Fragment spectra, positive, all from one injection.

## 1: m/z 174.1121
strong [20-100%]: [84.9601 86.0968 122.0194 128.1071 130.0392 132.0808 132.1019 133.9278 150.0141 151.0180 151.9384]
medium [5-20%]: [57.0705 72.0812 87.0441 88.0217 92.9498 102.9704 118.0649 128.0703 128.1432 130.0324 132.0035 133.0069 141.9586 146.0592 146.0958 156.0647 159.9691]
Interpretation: Likely formula C8H15NO3 ([M+H]+, ion C8H16NO3+). RT 407 s.

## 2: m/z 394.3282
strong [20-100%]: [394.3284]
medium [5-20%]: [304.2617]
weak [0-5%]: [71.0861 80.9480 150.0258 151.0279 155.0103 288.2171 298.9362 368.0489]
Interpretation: Tentative composition C22H45NNaO3+. Another ion of the same compound would help confirm this. RT 409 s.

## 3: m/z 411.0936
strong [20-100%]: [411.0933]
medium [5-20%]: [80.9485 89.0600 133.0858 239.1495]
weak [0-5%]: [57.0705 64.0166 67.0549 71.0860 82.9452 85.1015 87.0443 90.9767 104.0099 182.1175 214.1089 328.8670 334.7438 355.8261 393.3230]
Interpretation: By mass alone: 89.0600 C4H9O2+, 87.0443 C4H7O2+, 85.1015 C6H13+, 71.0860 C5H11+, 67.0549 C5H7+, 57.0705 C4H9+. Commonly read as 89.0600 (polyethylene glycol unit), though other structures fit. Formula: undetermined. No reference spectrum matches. RT 418 s.

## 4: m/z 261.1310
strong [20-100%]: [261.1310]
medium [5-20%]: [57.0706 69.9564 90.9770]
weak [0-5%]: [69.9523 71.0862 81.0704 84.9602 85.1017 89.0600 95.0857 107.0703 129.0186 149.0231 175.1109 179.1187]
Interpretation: Composition C10H22NaO6+; not identified further. Another ion of the same compound would help confirm this. RT 416 s.

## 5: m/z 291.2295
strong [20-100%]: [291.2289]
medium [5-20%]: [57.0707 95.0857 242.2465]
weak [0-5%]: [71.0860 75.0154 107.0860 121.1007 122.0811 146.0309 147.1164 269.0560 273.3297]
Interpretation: Tentative composition C17H32NaO2+. Another ion of the same compound would help confirm this. RT 408 s.
Peak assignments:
- 291.2289 precursor
- 147.1164 C11H15+
- 121.1007 C9H13+
- 107.0860 C8H11+
- 95.0857 C7H11+
- 71.0860 C5H11+
- 57.0707 C4H9+

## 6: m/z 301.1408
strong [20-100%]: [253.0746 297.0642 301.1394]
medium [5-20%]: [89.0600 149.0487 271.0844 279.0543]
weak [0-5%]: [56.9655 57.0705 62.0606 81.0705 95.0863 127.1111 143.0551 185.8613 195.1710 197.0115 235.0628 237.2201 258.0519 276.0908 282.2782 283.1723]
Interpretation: By mass alone: 95.0863 C7H11+, 89.0600 C4H9O2+, 81.0705 C6H9+, 62.0606 C2H8NO+, 57.0705 C4H9+. Commonly read as 89.0600 (polyethylene glycol unit), though other structures fit. Formula: undetermined. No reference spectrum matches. RT 413 s.

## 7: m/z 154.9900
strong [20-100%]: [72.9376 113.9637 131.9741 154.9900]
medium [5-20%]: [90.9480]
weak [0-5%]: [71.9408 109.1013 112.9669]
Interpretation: Reads as inorganic or metal-containing ion. RT 406 s.

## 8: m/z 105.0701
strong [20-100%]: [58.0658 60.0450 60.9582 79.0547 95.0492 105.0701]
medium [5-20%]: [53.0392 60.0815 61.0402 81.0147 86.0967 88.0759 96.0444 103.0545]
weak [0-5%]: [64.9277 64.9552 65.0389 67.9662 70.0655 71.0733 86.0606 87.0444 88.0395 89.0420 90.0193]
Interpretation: By mass alone: 103.0545 C8H7+, 79.0547 C6H7+, 65.0389 C5H5+, 53.0392 C4H5+. Formula: undetermined. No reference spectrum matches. RT 406 s.

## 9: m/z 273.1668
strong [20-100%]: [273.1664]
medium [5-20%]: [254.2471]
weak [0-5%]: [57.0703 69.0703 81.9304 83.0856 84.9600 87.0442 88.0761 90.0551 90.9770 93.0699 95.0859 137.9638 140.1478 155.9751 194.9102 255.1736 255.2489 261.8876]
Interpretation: By mass alone: 95.0859 C7H11+, 93.0699 C7H9+, 83.0856 C6H11+, 69.0703 C5H9+, 57.0703 C4H9+. Formula: undetermined. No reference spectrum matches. RT 407 s.

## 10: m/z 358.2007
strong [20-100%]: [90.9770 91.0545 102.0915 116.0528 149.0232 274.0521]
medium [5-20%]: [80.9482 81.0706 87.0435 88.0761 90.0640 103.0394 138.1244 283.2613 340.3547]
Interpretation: Tentative composition C21H28NO4+. A better scan would help confirm this. RT 413 s.

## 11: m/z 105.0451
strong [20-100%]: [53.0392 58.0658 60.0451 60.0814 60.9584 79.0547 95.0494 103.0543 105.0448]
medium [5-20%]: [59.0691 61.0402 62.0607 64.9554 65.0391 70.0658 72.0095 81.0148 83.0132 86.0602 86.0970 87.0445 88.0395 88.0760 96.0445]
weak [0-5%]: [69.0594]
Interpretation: Formula: undetermined. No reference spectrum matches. RT 407 s.

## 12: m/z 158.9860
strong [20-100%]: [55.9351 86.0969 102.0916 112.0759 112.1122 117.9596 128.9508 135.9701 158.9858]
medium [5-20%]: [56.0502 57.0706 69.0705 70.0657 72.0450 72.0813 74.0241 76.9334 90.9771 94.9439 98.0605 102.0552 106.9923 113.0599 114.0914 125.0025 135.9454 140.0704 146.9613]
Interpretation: Formula: undetermined. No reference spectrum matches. RT 417 s.

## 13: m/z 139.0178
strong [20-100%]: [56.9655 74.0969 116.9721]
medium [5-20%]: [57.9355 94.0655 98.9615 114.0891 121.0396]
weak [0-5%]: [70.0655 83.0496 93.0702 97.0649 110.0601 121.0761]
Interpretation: Formula: undetermined. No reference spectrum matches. RT 414 s.

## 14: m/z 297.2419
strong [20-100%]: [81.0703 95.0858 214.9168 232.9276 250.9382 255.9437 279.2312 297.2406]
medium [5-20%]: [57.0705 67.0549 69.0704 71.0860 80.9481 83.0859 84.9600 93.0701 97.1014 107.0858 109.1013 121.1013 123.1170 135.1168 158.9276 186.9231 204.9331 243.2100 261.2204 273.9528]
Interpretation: Neutral losses: H2O to 279.2312. By mass alone: 135.1168 C10H15+, 123.1170 C9H15+, 121.1013 C9H13+, 109.1013 C8H13+, 107.0858 C8H11+, 97.1014 C7H13+, 95.0858 C7H11+, 93.0701 C7H9+, 83.0859 C6H11+, 81.0703 C6H9+, 71.0860 C5H11+, 69.0704 C5H9+, 67.0549 C5H7+, 57.0705 C4H9+. Formula: undetermined. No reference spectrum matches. RT 413 s.

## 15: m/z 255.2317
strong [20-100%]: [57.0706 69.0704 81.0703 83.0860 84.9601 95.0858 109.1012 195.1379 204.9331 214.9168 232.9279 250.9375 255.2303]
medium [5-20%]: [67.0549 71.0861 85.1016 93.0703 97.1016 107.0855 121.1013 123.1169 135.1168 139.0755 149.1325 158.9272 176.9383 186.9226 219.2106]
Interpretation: Composition C16H31O2+; not identified further. Class: Fatty Acyls. RT 414 s.
Peak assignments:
- 255.2303 precursor
- 219.2106 C16H27+ (2 H2O lost)
- 135.1168 C10H15+
- 123.1169 C9H15+
- 121.1013 C9H13+
- 109.1012 C8H13+
- 107.0855 C8H11+
- 97.1016 C7H13+
- 95.0858 C7H11+
- 93.0703 C7H9+
- 85.1016 C6H13+
- 83.0860 C6H11+
- 81.0703 C6H9+
- 71.0861 C5H11+
- 69.0704 C5H9+
- 67.0549 C5H7+
- 57.0706 C4H9+

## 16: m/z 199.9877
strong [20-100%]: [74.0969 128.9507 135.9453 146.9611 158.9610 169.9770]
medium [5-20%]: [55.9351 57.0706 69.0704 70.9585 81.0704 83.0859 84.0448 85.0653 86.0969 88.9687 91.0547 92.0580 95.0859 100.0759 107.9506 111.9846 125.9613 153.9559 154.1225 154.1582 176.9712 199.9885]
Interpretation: Likely iron adduct ion: FeC5H8N2O3+. RT 408 s.

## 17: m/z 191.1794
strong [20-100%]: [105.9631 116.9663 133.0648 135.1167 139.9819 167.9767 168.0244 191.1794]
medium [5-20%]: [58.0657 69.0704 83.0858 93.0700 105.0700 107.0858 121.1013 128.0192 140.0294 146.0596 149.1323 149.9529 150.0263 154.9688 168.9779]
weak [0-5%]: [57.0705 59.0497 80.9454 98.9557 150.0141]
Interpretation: Tentative composition C14H23+. Much of the strong signal is not assigned to this ion. RT 410 s.

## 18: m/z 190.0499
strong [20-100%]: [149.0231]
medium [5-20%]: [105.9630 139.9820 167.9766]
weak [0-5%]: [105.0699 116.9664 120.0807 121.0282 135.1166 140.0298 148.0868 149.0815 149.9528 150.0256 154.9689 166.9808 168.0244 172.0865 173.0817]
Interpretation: Tentative composition C10H8NO3+. Another ion of the same compound would help confirm this. RT 411 s.
Peak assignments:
- 149.0231 C8H5O3+ (C2H3N lost)

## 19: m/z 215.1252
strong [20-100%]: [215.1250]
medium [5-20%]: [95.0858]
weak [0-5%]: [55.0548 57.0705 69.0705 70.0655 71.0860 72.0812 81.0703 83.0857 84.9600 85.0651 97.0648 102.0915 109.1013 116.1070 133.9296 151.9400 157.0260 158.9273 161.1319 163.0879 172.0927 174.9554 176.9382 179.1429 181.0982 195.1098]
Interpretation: By mass alone: 72.0812 C4H10N+, 71.0860 C5H11+, 70.0655 C4H8N+, 57.0705 C4H9+. Formula: undetermined. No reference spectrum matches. RT 406 s.

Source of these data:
Acquired on: Q Exactive
Method: C18 positive ESI Q Exactive Plus
Run type: standard
Data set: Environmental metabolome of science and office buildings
Tags: built environment
